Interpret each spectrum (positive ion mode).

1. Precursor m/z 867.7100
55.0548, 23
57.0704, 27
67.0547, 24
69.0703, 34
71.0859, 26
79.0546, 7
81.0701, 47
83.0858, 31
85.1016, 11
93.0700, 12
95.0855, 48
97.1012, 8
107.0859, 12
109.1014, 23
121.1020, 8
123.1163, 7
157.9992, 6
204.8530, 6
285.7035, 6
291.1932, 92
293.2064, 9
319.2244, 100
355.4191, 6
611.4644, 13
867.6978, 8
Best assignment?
Likely formula C53H96O7 ([M+Na]+, ion C53H96NaO7+). A better scan would help confirm this. Elutes at 628 s.
Fragment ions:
  55.0548 C4H7+
  57.0704 C4H9+
  67.0547 C5H7+
  69.0703 C5H9+
  71.0859 C5H11+
  79.0546 C6H7+
  81.0701 C6H9+
  83.0858 C6H11+
  85.1016 C6H13+
  93.0700 C7H9+
  95.0855 C7H11+
  97.1012 C7H13+
  107.0859 C8H11+
  109.1014 C8H13+
  121.1020 C9H13+
  123.1163 C9H15+
  291.1932 C16H28NaO3+
  319.2244 C18H32NaO3+
  611.4644 C37H64NaO5+
  867.6978 C53H96NaO7+ (precursor)

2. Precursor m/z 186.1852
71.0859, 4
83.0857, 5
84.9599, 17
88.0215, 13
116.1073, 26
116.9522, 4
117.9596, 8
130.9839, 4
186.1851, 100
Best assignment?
Likely formula C11H23NO ([M+H]+, ion C11H24NO+). Elutes at 341 s.

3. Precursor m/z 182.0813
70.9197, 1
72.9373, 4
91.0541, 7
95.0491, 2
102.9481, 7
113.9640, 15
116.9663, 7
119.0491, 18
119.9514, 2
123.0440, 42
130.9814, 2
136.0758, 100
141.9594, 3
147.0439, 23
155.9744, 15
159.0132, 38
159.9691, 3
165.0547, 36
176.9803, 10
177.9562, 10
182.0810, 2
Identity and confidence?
Likely Tyrosine, NC(Cc1ccc(O)cc1)C(=O)O (C9H11NO3, [M+H]+). Class: Carboxylic acids and derivatives. Elutes at 20 s.
Structure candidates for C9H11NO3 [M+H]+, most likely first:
  Tyrosine, NC(Cc1ccc(O)cc1)C(=O)O 0.85
  none of these 0.15
Fragment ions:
  91.0541 C7H7+ benzyl/tropylium
  119.0491 C8H7O+ loss of CH5NO2
  123.0440 C7H7O2+ loss of C2H5NO
  136.0758 C8H10NO+ tyrosine immonium
  147.0439 C9H7O2+ loss of H2O + NH3
  165.0547 C9H9O3+ loss of NH3
  182.0810 C9H12NO3+ (precursor)

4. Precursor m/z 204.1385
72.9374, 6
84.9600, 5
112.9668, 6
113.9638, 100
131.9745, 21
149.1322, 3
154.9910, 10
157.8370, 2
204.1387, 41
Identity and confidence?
Ion formula probably C13H18NO+. Another ion of the same compound would help confirm this. Much of the strong signal is not assigned to this ion. Elutes at 373 s.

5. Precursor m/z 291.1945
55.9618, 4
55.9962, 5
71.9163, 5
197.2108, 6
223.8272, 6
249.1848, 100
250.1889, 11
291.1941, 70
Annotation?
Ion formula probably C18H27O3+. Elutes at 364 s.
Fragment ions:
  249.1848 C16H25O2+ loss of C2H2O
  291.1941 C18H27O3+ (precursor)

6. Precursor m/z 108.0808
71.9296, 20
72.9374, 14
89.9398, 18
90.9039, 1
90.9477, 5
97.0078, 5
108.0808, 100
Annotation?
Ion formula probably C7H10N+. Elutes at 22 s.

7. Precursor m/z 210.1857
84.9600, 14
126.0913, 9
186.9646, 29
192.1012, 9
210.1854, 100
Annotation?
Ion formula C13H24NO+; adduct and structure open. A better scan would help confirm this. Elutes at 270 s.

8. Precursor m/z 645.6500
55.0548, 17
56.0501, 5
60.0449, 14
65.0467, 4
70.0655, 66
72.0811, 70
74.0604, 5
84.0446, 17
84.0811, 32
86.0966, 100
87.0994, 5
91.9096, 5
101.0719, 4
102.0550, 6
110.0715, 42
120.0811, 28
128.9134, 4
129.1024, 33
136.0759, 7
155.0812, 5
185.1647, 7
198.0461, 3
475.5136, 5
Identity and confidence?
No formula scored well. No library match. Elutes at 270 s.

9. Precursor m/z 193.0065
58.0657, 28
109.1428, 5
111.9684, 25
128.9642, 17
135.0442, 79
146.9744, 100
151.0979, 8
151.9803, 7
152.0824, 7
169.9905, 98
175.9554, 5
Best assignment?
Reads as iron adduct ion (FeC7H9N2O+). Elutes at 444 s.

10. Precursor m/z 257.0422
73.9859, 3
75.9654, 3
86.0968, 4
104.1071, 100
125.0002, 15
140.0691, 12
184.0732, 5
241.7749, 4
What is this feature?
Neutral losses: C5H8O4 to 125.0002. No formula scored well. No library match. Elutes at 14 s.

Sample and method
Instrument: Q Exactive
Run type: blank
Project: ABX 3D Mouse Plates 22-28
